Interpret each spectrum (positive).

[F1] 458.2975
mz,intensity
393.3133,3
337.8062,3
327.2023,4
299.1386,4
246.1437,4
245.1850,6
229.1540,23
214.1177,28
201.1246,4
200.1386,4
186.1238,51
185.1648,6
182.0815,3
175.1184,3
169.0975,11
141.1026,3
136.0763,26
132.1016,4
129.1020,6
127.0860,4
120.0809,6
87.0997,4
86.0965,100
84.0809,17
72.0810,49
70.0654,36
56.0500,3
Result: C21H40N5O6+; most likely C21H39N5O6 as [M+H]+. No structure assigned. Confidence 0.83. Elutes at 2.9 min.
Fragment ions: m/z 70.0654 C4H8N+ | m/z 72.0810 C4H10N+ | m/z 84.0809 C5H10N+ | m/z 86.0965 C5H12N+ | m/z 120.0809 C8H10N+ | m/z 129.1020 C6H13N2O+ | m/z 132.1016 C6H14NO2+ | m/z 136.0763 C8H10NO+ | m/z 169.0975 C8H13N2O2+ | m/z 185.1648 C10H21N2O+ | m/z 186.1238 C8H16N3O2+ | m/z 214.1177 C9H16N3O3+ | m/z 229.1540 C11H21N2O3+ | m/z 245.1850 C12H25N2O3+ | m/z 327.2023 C15H27N4O4+

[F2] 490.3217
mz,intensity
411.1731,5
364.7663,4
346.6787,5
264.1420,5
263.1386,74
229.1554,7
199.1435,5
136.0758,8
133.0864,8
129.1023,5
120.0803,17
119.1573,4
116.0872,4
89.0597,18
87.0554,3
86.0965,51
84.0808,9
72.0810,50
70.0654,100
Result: Low-mass fragments fit 136.0758 C8H10NO+, 133.0864 C6H13O3+, 120.0803 C8H10N+, 89.0597 C4H9O2+, 86.0965 C5H12N+, 84.0808 C5H10N+, 72.0810 C4H10N+, 70.0654 C4H8N+. Commonly read as 120.0803 (phenylalanine immonium), 89.0597 (polyethylene glycol unit), 86.0965 (leucine or isoleucine immonium), though other structures fit. Elutes at 2.9 min.

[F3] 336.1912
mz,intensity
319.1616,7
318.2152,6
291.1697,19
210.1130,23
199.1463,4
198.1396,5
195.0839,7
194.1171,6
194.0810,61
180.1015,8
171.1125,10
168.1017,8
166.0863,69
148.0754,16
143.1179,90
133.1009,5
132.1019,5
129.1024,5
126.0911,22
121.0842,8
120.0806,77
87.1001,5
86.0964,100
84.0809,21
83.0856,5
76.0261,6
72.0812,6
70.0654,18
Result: [M+H]+ of C17H25N3O4; a weak lead is Gly-Leu-Phe, CC(C)CC(NC(=O)CN)C(=O)NC(Cc1ccccc1)C(=O)O or something close to it. Confidence 0.51. Elutes at 3.0 min.
Fragment ions: m/z 70.0654 C4H8N+ | m/z 72.0812 C4H10N+ | m/z 83.0856 C6H11+ | m/z 84.0809 C5H10N+ | m/z 86.0964 C5H12N+ | m/z 120.0806 C8H10N+ | m/z 126.0911 C7H12NO+ | m/z 129.1024 C6H13N2O+ | m/z 132.1019 C6H14NO2+ | m/z 133.1009 C10H13+ | m/z 143.1179 C7H15N2O+ | m/z 148.0754 C9H10NO+ | m/z 166.0863 C9H12NO2+ | m/z 168.1017 C9H14NO2+ | m/z 171.1125 C8H15N2O2+ | m/z 180.1015 C10H14NO2+ | m/z 194.0810 C10H12NO3+ | m/z 194.1171 C11H16NO2+ | m/z 210.1130 C11H16NO3+ | m/z 291.1697 C16H23N2O3+ loss of CH3NO
Structure candidates for C17H25N3O4 [M+H]+, most likely first: Gly-Leu-Phe, CC(C)CC(NC(=O)CN)C(=O)NC(Cc1ccccc1)C(=O)O: 28% | Gly-Ile-Phe, CCC(C)C(NC(=O)CN)C(=O)NC(Cc1ccccc1)C(=O)O: 3% | not listed: 69%

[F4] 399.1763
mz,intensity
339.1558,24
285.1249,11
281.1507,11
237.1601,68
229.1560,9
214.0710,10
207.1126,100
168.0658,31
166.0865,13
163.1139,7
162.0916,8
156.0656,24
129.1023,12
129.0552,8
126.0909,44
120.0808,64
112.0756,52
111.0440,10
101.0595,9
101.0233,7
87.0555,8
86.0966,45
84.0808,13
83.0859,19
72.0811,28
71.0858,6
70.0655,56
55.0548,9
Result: Losses from the precursor: C2H4O2 to 339.1558. Low-mass fragments fit 168.0658 C8H10NO3+, 156.0656 C7H10NO3+, 129.1023 C6H13N2O+, 129.0552 C6H9O3+, 120.0808 C8H10N+, 101.0233 C4H5O3+, 87.0555 C3H7N2O+, 86.0966 C5H12N+, 84.0808 C5H10N+, 83.0859 C6H11+, 72.0811 C4H10N+, 71.0858 C5H11+, 70.0655 C4H8N+, 55.0548 C4H7+. Commonly read as 120.0808 (phenylalanine immonium), 86.0966 (leucine or isoleucine immonium), 70.0655 (proline immonium), though other structures fit. Formula candidates: C18H27N2O8+, score 0.44. Elutes at 3.1 min.

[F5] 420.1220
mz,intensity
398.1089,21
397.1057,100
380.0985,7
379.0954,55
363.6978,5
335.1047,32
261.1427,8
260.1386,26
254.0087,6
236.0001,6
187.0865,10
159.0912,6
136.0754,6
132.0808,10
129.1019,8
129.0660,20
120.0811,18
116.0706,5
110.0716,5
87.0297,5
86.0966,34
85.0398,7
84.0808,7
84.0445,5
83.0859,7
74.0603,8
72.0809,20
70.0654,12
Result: Low-mass fragments fit 159.0912 C10H11N2+, 132.0808 C9H10N+, 129.0660 C5H9N2O2+, 120.0811 C8H10N+, 116.0706 C5H10NO2+, 86.0966 C5H12N+, 85.0398 C3H5N2O+, 84.0808 C5H10N+, 84.0445 C4H6NO+, 83.0859 C6H11+, 74.0603 C3H8NO+, 72.0809 C4H10N+, 70.0654 C4H8N+. Commonly read as 120.0811 (phenylalanine immonium), 86.0966 (leucine or isoleucine immonium), though other structures fit. Elutes at 3.1 min.

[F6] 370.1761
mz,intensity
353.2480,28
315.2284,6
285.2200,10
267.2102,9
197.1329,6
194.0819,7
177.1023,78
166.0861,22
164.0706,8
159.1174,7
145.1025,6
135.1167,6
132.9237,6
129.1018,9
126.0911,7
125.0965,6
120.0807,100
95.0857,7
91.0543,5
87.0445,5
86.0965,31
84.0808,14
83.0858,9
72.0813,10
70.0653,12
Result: [M+H]+ of C20H23N3O4; a weak lead is Gly-Phe-Phe, NCC(=O)NC(Cc1ccccc1)C(=O)NC(Cc1ccccc1)C(=O)O or something close to it. Class: Carboxylic acids and derivatives. Confidence 0.60. Elutes at 3.2 min.
Fragment ions: m/z 70.0653 C4H8N+ | m/z 72.0813 C4H10N+ | m/z 83.0858 C6H11+ | m/z 84.0808 C5H10N+ | m/z 86.0965 C5H12N+ | m/z 87.0445 C4H7O2+ | m/z 91.0543 C7H7+ | m/z 95.0857 C7H11+ | m/z 120.0807 C8H10N+ | m/z 125.0965 C8H13O+ | m/z 126.0911 C7H12NO+ | m/z 129.1018 C6H13N2O+ | m/z 135.1167 C10H15+ | m/z 159.1174 C12H15+ | m/z 164.0706 C9H10NO2+ | m/z 166.0861 C9H12NO2+ | m/z 177.1023 C10H13N2O+ | m/z 194.0819 C10H12NO3+ | m/z 197.1329 C15H17+
Structure candidates for C20H23N3O4 [M+H]+, most likely first: Gly-Phe-Phe, NCC(=O)NC(Cc1ccccc1)C(=O)NC(Cc1ccccc1)C(=O)O: 60% | Phe-Gly-Phe, NC(Cc1ccccc1)C(=O)NCC(=O)NC(Cc1ccccc1)C(=O)O: 5% | not listed: 35%

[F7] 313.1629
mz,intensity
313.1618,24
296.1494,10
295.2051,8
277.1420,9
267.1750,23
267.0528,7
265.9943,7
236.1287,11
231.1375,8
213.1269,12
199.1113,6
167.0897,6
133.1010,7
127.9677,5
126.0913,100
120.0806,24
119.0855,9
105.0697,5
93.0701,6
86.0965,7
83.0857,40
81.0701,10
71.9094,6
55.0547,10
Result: Low-mass fragments fit 133.1010 C10H13+, 120.0806 C8H10N+, 119.0855 C9H11+, 93.0701 C7H9+, 86.0965 C5H12N+, 83.0857 C6H11+, 81.0701 C6H9+, 55.0547 C4H7+. Commonly read as 120.0806 (phenylalanine immonium), though other structures fit. Elutes at 3.3 min.

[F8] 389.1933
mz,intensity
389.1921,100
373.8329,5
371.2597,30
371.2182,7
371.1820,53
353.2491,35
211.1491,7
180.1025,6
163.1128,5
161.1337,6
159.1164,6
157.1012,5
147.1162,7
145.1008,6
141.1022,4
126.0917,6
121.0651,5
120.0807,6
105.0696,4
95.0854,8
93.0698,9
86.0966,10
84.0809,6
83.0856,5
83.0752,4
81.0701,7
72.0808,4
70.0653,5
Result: Losses from the precursor: H2O to 371.1820. Low-mass fragments fit 159.1164 C12H15+, 157.1012 C12H13+, 147.1162 C11H15+, 145.1008 C11H13+, 126.0917 C7H12NO+, 121.0651 C8H9O+, 120.0807 C8H10N+, 105.0696 C8H9+, 95.0854 C7H11+, 93.0698 C7H9+, 86.0966 C5H12N+, 84.0809 C5H10N+, 83.0856 C6H11+, 81.0701 C6H9+, 72.0808 C4H10N+, 70.0653 C4H8N+. Commonly read as 86.0966 (leucine or isoleucine immonium), though other structures fit. Elutes at 3.5 min.

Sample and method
Species: Rattus norvegicus
Acquired on: maXis
Method: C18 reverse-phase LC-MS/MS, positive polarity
Material: feces
Project: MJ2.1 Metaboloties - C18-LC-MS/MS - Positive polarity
